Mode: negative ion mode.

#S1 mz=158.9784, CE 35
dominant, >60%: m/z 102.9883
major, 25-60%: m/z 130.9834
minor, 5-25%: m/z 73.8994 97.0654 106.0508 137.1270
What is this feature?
Reads as magnesium adduct ion (MgC3H3O6-). This scan alone may not settle the call. It comes off at 798 s.

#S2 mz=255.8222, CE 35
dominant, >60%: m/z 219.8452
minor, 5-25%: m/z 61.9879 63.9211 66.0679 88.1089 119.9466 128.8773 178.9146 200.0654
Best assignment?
Likely inorganic or metal-containing ion. This scan alone may not settle the call. It comes off at 793 s.

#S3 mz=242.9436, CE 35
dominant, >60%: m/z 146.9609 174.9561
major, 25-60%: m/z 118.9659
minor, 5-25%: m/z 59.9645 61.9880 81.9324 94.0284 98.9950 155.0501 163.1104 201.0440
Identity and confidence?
Likely inorganic or metal-containing ion. This scan alone may not settle the call. It comes off at 798 s.

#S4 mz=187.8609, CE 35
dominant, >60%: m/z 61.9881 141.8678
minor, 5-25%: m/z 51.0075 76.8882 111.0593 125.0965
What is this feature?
Likely inorganic or metal-containing ion. This scan alone may not settle the call. It comes off at 797 s.

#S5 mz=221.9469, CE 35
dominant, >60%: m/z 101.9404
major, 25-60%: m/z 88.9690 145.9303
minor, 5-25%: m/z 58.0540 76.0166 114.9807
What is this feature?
Likely metal adduct ion. It comes off at 795 s.

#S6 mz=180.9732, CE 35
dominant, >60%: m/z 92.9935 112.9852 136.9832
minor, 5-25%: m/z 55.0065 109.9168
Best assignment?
[M-H+HCOONa]- of C2HF3O2; best candidate, uncertain: Trifluoroacetic acid, O=C(O)C(F)(F)F. Another ion of the same compound would help confirm this. It comes off at 795 s.
Peak assignments: m/z 136.9832 C2HF3NaO2- (loss of CO2); m/z 112.9852 C2F3O2- (loss of CHNaO2)

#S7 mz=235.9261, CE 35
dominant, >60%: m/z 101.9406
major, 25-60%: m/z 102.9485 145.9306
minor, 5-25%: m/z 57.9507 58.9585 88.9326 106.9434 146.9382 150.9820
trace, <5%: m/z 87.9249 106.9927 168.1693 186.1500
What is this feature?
Likely inorganic or metal-containing ion. It comes off at 798 s.

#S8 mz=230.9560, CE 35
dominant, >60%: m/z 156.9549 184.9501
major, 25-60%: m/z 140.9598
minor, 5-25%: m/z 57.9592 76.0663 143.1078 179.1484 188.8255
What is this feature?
Likely inorganic or metal-containing ion. This scan alone may not settle the call. It comes off at 797 s.

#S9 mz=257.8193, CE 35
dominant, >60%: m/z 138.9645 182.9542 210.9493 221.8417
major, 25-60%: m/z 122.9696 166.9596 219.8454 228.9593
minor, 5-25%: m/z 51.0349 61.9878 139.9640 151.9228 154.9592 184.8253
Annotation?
Likely inorganic or metal-containing ion. It comes off at 795 s.

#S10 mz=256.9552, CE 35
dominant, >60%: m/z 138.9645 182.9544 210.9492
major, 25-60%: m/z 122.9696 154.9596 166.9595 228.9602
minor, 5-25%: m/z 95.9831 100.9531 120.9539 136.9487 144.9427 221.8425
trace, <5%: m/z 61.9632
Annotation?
Likely inorganic or metal-containing ion. It comes off at 798 s.

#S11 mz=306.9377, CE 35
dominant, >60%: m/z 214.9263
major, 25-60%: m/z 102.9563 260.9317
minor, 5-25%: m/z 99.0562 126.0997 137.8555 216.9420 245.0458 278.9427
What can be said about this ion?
Likely inorganic or metal-containing ion. It comes off at 795 s.

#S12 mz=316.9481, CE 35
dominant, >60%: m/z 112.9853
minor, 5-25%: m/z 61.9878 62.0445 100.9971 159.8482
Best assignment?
Likely inorganic or metal-containing ion. It comes off at 793 s.

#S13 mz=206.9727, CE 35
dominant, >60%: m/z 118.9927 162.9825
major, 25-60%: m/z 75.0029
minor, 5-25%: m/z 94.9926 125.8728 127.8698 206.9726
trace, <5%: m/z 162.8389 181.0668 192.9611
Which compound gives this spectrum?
Likely inorganic or metal-containing ion. This scan alone may not settle the call. It comes off at 796 s.

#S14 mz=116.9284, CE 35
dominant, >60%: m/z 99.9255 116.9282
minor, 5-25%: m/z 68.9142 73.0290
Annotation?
Likely inorganic or metal-containing ion. This scan alone may not settle the call. It comes off at 794 s.

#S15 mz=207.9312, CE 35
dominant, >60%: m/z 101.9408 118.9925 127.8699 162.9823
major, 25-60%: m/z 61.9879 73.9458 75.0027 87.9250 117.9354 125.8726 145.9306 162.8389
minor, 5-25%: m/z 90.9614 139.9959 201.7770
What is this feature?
Likely inorganic or metal-containing ion. It comes off at 795 s.

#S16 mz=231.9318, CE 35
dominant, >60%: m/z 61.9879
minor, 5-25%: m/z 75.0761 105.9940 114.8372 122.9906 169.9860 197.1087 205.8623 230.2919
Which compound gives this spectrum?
Likely inorganic or metal-containing ion. This scan alone may not settle the call. It comes off at 793 s.

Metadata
Species: Vibrio cholerae
Acquired on: Thermo Fusion Orbitrap
Sample metadata: method: rp neg; material: bacterial cells; strain: N16961 background; sample source: Bacterial origin; factor: mutanat
Data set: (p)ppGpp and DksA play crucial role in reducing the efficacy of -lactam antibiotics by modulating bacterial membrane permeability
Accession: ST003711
